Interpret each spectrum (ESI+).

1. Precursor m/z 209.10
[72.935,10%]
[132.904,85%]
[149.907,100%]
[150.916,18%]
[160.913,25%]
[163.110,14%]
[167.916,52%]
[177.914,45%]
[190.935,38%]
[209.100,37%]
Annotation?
Reads as inorganic or metal-containing ion. RT 6.4 min.

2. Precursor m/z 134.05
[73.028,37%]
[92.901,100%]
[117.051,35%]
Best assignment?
Reads as inorganic or metal-containing ion. This scan alone may not settle the call. RT 6.4 min.

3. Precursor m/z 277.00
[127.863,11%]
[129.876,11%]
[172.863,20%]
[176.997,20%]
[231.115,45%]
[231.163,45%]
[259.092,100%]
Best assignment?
Reads as inorganic or metal-containing ion. This scan alone may not settle the call. RT 6.4 min.

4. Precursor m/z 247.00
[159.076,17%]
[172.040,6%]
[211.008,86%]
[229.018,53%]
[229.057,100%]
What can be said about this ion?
Reads as inorganic or metal-containing ion. This scan alone may not settle the call. RT 6.4 min.

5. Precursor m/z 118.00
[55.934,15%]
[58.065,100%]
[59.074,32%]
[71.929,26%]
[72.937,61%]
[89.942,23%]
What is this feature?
Reads as inorganic or metal-containing ion. RT 6.4 min.

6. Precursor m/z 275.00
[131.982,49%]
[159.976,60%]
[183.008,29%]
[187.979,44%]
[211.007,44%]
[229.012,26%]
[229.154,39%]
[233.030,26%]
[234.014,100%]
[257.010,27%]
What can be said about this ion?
Reads as inorganic or metal-containing ion. This scan alone may not settle the call. RT 6.4 min.

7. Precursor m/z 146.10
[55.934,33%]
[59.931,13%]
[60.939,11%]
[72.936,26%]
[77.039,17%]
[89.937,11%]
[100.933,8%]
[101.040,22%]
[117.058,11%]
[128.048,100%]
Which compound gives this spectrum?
Reads as inorganic or metal-containing ion. This scan alone may not settle the call. RT 6.4 min.

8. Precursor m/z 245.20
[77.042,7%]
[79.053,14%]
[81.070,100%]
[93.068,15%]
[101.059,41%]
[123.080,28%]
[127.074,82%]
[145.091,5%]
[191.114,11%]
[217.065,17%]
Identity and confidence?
Reads as inorganic or metal-containing ion. This scan alone may not settle the call. RT 6.4 min.

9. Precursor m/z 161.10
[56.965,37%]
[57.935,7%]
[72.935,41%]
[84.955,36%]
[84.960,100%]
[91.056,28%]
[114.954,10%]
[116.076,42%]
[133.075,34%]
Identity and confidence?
Reads as inorganic or metal-containing ion. This scan alone may not settle the call. The spectrum may be mixed. RT 6.4 min.

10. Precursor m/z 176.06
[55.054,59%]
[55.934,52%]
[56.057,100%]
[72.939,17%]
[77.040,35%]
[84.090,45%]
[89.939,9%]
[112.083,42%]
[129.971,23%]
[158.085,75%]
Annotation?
Reads as inorganic or metal-containing ion. This scan alone may not settle the call. RT 6.4 min.

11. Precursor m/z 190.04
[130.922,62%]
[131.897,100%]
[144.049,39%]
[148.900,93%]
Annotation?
Reads as inorganic or metal-containing ion. This scan alone may not settle the call. RT 6.4 min.

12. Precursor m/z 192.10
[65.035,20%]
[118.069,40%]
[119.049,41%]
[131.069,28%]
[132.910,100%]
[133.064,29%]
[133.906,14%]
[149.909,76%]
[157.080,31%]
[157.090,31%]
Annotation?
Reads as inorganic or metal-containing ion. This scan alone may not settle the call. RT 6.4 min.

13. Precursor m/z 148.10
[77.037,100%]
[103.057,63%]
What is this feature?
Reads as inorganic or metal-containing ion. This scan alone may not settle the call. RT 6.4 min.

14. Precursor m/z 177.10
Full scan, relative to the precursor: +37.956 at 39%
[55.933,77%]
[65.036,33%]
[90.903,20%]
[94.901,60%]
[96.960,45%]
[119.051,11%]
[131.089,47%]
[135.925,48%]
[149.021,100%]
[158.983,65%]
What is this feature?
Reads as inorganic or metal-containing ion. This scan alone may not settle the call. RT 6.4 min.

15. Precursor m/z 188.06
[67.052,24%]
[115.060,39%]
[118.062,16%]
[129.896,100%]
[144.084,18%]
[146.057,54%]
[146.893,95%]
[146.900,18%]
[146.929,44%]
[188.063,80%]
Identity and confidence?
Reads as inorganic or metal-containing ion. This scan alone may not settle the call. RT 6.4 min.

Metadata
Source: Mus musculus
MS platform: ABI Sciex 5600 TripleTOF
Genotype: Ahr heterozygous (Ahr+/-)
Treatment: none (chow diet)
Material: serum
Study: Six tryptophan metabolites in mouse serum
